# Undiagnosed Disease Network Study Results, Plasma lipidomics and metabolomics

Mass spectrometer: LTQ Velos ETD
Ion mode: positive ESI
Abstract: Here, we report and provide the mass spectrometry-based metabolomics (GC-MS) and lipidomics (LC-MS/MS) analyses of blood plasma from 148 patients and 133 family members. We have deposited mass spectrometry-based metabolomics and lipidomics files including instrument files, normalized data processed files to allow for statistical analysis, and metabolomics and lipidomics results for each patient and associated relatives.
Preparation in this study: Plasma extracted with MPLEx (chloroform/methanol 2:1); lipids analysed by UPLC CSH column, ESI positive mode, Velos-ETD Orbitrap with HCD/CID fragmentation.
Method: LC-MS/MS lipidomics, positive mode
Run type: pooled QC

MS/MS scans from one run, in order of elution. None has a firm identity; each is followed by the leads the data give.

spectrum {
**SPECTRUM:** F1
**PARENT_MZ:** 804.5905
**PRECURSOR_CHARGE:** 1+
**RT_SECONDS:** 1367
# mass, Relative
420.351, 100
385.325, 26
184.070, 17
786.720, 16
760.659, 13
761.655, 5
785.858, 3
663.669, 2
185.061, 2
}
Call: Ion formula C47H83NO7P+; adduct and structure open. A better scan would help confirm this.

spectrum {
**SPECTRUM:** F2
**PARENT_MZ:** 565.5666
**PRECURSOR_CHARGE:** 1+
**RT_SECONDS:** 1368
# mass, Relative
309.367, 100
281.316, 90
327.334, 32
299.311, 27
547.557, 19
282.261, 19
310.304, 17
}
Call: Ion formula C36H73N2O2+; adduct and structure open. A better scan would help confirm this. Much of the strong signal is not assigned to this ion.

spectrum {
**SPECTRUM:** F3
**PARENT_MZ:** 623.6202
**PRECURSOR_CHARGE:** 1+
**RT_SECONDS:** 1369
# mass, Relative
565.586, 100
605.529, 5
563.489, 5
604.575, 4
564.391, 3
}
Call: Reads as inorganic or metal-containing ion. A better scan would help confirm this.

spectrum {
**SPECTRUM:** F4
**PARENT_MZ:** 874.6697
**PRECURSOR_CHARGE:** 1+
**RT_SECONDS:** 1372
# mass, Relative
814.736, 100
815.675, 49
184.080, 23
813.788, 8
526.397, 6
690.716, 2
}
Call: Best ion formula, uncertain: C52H93NO7P+. A better scan would help confirm this. Much of the strong signal is not assigned to this ion.

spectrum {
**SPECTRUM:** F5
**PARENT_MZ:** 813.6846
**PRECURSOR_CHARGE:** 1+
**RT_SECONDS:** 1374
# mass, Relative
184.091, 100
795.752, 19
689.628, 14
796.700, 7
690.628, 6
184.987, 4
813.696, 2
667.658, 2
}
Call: Ion formula C47H94N2O6P+; adduct and structure open. A better scan would help confirm this. Much of the strong signal is not assigned to this ion.

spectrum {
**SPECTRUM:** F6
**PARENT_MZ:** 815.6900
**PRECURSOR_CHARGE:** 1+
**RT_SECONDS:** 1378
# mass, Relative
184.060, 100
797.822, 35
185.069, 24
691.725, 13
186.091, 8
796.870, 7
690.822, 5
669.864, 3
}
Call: Best ion formula, uncertain: C47H94N2O6P+. What was isolated is the M+2 isotope of that ion.

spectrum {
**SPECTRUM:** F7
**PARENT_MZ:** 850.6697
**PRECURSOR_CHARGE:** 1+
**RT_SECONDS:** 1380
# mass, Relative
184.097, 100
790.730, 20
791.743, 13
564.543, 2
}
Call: A weak lead: PC 42:3, C50H94NO8P, [M+H-H2O]+.
Fragment ions: m/z 184.097 C9H14NO3+

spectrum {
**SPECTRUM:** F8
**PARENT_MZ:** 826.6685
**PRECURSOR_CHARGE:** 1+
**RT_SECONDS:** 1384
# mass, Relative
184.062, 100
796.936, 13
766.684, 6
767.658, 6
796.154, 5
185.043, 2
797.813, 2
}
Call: Probably PC O-40:3, C48H92NO7P, as [M+H]+. A better scan would help confirm this.
Fragment ions: m/z 184.062 C8H10NO4+

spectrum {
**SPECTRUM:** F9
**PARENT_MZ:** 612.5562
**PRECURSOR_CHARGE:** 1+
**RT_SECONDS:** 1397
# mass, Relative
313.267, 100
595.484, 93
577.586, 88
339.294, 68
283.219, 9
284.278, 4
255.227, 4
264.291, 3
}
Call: Ion formula C37H74NO5+; adduct and structure open. Much of the strong signal is not assigned to this ion.

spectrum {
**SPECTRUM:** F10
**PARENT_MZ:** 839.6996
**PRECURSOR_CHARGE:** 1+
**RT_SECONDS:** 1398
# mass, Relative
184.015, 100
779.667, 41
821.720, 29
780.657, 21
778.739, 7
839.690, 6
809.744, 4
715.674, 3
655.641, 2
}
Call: Probably SM 44:3;O2, C49H95N2O6P, as [M+H]+. A better scan would help confirm this.
Fragment ions: m/z 779.667 C48H92O5P+ (CH4N2O lost); m/z 184.015 C7H7NO3P+

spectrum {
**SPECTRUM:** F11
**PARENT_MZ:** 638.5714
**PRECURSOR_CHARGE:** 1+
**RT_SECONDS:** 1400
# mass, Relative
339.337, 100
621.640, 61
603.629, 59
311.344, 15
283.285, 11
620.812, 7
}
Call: Best ion formula, uncertain: C39H76NO5+. A better scan would help confirm this. Much of the strong signal is not assigned to this ion.

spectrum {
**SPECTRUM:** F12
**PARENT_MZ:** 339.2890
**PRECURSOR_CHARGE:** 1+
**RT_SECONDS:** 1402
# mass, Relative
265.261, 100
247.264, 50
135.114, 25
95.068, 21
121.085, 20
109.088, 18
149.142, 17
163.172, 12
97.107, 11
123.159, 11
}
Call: Ion formula C21H39O3+; adduct and structure open. A better scan would help confirm this. Much of the strong signal is not assigned to this ion.

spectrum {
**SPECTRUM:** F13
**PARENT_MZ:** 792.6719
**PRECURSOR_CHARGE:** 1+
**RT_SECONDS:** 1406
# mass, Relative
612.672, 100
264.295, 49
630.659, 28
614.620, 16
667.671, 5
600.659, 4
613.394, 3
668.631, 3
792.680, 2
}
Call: Ion formula C48H90NO7+; adduct and structure open. A better scan would help confirm this.

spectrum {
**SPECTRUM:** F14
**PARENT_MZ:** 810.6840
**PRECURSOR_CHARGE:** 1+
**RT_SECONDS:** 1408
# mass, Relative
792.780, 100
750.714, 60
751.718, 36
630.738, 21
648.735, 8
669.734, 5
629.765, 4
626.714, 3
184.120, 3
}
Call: Best ion formula, uncertain: C48H92NO8+. A better scan would help confirm this. Much of the strong signal is not assigned to this ion.

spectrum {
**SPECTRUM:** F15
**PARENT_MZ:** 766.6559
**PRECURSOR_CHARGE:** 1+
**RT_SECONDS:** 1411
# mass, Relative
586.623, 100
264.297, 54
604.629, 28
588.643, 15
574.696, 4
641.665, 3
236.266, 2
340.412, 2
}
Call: Ion formula C46H88NO7+; adduct and structure open. A better scan would help confirm this.
